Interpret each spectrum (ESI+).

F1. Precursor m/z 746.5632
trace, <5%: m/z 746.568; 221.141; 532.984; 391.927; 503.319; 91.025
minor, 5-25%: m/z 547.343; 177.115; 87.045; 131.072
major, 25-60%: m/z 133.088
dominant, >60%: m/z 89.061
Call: Ion formula probably C37H80NO13+. This scan alone may not settle the call. Retention time: 583 s.

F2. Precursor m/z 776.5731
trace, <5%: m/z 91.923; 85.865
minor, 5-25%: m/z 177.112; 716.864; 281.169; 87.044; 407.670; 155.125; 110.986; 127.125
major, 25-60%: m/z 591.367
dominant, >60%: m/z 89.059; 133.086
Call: Ion formula probably C38H82NO14+. This spectrum alone may not be enough to confirm it. Retention time: 584 s.
Structure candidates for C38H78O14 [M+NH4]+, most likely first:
  CCCCCCCCCCCCOCCOCCOCCOCCOCCOCCOCCOCCOCCOCCOCCOCCOCCO 0.23
  none of these 0.77
Peak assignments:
  87.044 C4H7O2+
  89.059 C4H9O2+
  133.086 C6H13O3+
  177.112 C8H17O4+

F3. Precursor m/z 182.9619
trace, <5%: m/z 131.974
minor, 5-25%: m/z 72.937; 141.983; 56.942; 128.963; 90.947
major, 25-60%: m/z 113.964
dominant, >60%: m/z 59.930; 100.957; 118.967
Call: Reads as inorganic or metal-containing ion. Retention time: 585 s.

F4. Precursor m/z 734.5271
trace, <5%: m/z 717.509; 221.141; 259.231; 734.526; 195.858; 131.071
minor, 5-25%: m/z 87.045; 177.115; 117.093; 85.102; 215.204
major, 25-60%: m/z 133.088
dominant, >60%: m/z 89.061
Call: Ion formula probably C35H76NO14+. This scan alone may not settle the call. Retention time: 586 s.

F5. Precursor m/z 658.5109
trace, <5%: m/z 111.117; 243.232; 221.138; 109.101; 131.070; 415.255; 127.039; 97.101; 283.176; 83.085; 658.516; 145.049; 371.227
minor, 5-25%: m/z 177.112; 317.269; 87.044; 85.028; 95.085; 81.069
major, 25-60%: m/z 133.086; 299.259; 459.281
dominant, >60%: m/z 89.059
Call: Likely formula C33H68O11 ([M+NH4]+, ion C33H72NO11+). Likely class: Organooxygen compounds. Retention time: 586 s.
Structure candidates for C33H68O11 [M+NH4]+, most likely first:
  C13-Alcohol-10-ethoxylate, CCCCCCCCCCCCCOCCOCCOCCOCCOCCOCCOCCOCCOCCOCCO 0.22
  CCCCCCCCCCCC(C)OCCOCCOCCOCCOCCOCCOCCOCCOCCOCCO 0.20
  CC(C)CCCCCCCCCCOCCOCCOCCOCCOCCOCCOCCOCCOCCOCCO 0.05
  none of these 0.53
Peak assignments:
  81.069 C6H9+
  85.028 C4H5O2+
  87.044 C4H7O2+
  89.059 C4H9O2+
  95.085 C7H11+
  133.086 C6H13O3+
  177.112 C8H17O4+
  299.259 C18H35O3+
  317.269 C18H37O4+
  658.516 C33H72NO11+ precursor

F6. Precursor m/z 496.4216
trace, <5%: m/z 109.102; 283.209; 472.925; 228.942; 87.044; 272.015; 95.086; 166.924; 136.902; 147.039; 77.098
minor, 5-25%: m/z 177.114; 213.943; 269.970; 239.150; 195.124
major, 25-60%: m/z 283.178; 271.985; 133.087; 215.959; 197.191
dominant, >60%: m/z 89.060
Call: Ion formula probably C26H58NO7+. This scan alone may not settle the call. Retention time: 586 s.

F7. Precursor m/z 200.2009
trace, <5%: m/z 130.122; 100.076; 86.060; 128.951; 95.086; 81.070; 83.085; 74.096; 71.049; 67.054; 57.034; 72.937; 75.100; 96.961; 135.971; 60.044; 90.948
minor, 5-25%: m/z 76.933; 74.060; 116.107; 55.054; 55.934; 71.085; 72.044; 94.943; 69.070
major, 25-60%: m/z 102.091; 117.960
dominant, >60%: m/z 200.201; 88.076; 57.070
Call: Likely Dodecanamide, CCCCCCCCCCCC(N)=O or a close isomer (C12H25NO, [M+H]+). Likely class: Fatty Acyls. Retention time: 587 s.
Structure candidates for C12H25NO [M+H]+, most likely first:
  Dodecanamide, CCCCCCCCCCCC(N)=O 0.74
  none of these 0.26
Peak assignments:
  55.054 C4H7+
  57.034 C3H5O+
  57.070 C4H9+
  67.054 C5H7+
  69.070 C5H9+
  71.049 C4H7O+
  71.085 C5H11+
  72.044 C3H6NO+
  74.060 C3H8NO+
  74.096 C4H12N+
  81.070 C6H9+
  83.085 C6H11+
  86.060 C4H8NO+
  88.076 C4H10NO+
  95.086 C7H11+
  100.076 C5H10NO+
  102.091 C5H12NO+
  116.107 C6H14NO+
  130.122 C7H16NO+
  200.201 C12H26NO+ precursor

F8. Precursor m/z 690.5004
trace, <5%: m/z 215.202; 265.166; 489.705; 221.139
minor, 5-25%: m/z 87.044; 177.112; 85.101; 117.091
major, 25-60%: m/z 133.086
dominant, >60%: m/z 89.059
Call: Tentatively CCCCCCCCCOCCOCCOCCOCCOCCOCCOCCOCCOCCOCCOCCOCCO (C33H68O13, [M+NH4]+). Likely class: Organooxygen compounds. Retention time: 587 s.
Structure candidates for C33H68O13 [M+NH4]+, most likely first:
  CCCCCCCCCOCCOCCOCCOCCOCCOCCOCCOCCOCCOCCOCCOCCO 0.51
  none of these 0.49
Peak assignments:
  85.101 C6H13+
  87.044 C4H7O2+
  89.059 C4H9O2+
  117.091 C6H13O2+
  133.086 C6H13O3+
  177.112 C8H17O4+

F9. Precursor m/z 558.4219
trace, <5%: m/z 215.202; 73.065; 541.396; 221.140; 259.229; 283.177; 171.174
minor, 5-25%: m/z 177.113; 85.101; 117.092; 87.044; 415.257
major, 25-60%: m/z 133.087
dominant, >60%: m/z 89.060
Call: Tentatively CCCCCCCCCOCCOCCOCCOCCOCCOCCOCCOCCOCCO (C27H56O10, [M+NH4]+). Likely class: Organooxygen compounds. Retention time: 589 s.
Structure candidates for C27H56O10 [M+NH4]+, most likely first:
  CCCCCCCCCOCCOCCOCCOCCOCCOCCOCCOCCOCCO 0.70
  none of these 0.30
Peak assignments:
  73.065 C4H9O+
  85.101 C6H13+
  87.044 C4H7O2+
  89.060 C4H9O2+
  117.092 C6H13O2+

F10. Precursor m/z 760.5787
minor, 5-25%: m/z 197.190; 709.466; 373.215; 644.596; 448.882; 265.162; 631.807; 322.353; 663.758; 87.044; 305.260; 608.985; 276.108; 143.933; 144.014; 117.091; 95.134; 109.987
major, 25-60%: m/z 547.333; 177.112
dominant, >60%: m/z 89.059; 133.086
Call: Likely formula C38H78O13 ([M+NH4]+, ion C38H82NO13+). Likely class: Organooxygen compounds. Retention time: 589 s.
Structure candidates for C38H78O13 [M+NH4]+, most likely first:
  CCCCCCCCCCCCCCOCCOCCOCCOCCOCCOCCOCCOCCOCCOCCOCCOCCO 0.36
  CCCCCCCCCCCCC(C)OCCOCCOCCOCCOCCOCCOCCOCCOCCOCCOCCOCCO (in silico) 0.03
  none of these 0.61
Peak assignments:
  87.044 C4H7O2+
  89.059 C4H9O2+
  117.091 C6H13O2+
  133.086 C6H13O3+
  177.112 C8H17O4+
  197.190 C13H25O+
  276.108 C11H18NO7+
  547.333 C24H51O13+

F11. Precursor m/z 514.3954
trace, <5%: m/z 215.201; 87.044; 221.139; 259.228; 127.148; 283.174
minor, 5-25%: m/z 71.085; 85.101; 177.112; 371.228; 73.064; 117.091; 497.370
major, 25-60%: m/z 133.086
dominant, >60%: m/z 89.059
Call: Tentatively CCCCCCCCCOCCOCCOCCOCCOCCOCCOCCOCCO (C25H52O9, [M+NH4]+). Likely class: Organooxygen compounds. Retention time: 589 s.
Structure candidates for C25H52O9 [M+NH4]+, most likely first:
  CCCCCCCCCOCCOCCOCCOCCOCCOCCOCCOCCO 0.64
  none of these 0.36
Peak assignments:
  71.085 C5H11+
  73.064 C4H9O+
  85.101 C6H13+
  89.059 C4H9O2+
  117.091 C6H13O2+
  133.086 C6H13O3+
  177.112 C8H17O4+
  215.201 C13H27O2+
  371.228 C16H35O9+

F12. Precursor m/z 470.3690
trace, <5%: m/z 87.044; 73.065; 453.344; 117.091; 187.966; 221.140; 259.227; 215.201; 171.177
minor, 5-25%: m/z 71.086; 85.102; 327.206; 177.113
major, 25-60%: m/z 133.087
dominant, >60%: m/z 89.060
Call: Tentatively CCCCCCCCCOCCOCCOCCOCCOCCOCCOCCO (C23H48O8, [M+NH4]+). Likely class: Organooxygen compounds. Retention time: 589 s.
Structure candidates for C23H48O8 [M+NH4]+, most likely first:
  CCCCCCCCCOCCOCCOCCOCCOCCOCCOCCO 0.61
  none of these 0.39
Peak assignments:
  71.086 C5H11+
  85.102 C6H13+
  87.044 C4H7O2+
  89.060 C4H9O2+

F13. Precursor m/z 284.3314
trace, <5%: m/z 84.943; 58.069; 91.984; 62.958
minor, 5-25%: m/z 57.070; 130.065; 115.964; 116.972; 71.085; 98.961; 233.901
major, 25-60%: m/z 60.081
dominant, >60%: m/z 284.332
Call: Likely formula C19H42N ([M]+, ion C19H42N+). Likely class: Organonitrogen compounds. This scan alone may not settle the call. Retention time: 590 s.
Structure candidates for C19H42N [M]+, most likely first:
  cetrimonium, CCCCCCCCCCCCCCCC[N+](C)(C)C 0.16
  none of these 0.84
Peak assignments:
  57.070 C4H9+
  60.081 C3H10N+
  71.085 C5H11+
  284.332 C19H42N+ precursor

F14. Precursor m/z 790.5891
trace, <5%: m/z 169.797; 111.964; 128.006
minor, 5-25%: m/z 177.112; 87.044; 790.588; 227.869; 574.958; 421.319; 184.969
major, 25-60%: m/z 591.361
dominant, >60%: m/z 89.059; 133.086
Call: Likely formula C39H80O14 ([M+NH4]+, ion C39H84NO14+). Likely class: Organooxygen compounds. Retention time: 593 s.
Structure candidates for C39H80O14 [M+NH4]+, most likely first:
  CCCCCCCCCCCCCOCCOCCOCCOCCOCCOCCOCCOCCOCCOCCOCCOCCOCCO 0.30
  CCCCCCCCCCCC(C)OCCOCCOCCOCCOCCOCCOCCOCCOCCOCCOCCOCCOCCO (in silico) 0.04
  CC(C)CCCCCCCCCCOCCOCCOCCOCCOCCOCCOCCOCCOCCOCCOCCOCCOCCO 0.04
  none of these 0.62
Peak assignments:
  87.044 C4H7O2+
  89.059 C4H9O2+
  133.086 C6H13O3+
  177.112 C8H17O4+
  790.588 C39H84NO14+ precursor

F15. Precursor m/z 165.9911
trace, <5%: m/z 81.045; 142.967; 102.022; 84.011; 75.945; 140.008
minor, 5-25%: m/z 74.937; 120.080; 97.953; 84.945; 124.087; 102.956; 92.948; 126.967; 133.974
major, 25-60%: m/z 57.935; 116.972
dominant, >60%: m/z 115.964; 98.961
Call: Reads as inorganic or metal-containing ion. Retention time: 594 s.

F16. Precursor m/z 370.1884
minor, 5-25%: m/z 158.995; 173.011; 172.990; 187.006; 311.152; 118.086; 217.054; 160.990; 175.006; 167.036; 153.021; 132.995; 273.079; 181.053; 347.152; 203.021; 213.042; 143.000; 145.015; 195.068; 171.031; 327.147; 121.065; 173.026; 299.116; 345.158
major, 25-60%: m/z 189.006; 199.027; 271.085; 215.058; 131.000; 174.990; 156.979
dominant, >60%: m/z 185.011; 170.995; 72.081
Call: Reads as metal adduct ion. Retention time: 597 s.

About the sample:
Organism: Amycolatopsis japonicum
Mass spectrometer: Orbitrap ID-X
Study design: Spatial metabolomics of Amycolatopsis japonicum on agar plates interacting with different soil bacterial strains. The design compares a strain with a deletion of the EDDS biosynthesis gene with a strain of Sp44 as interaction partners, sampled at several positions on the plate.
Preparation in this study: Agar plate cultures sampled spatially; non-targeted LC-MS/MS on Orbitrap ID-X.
Genotype: EDDS gene deletion mutant
Setting: agar plate
Project: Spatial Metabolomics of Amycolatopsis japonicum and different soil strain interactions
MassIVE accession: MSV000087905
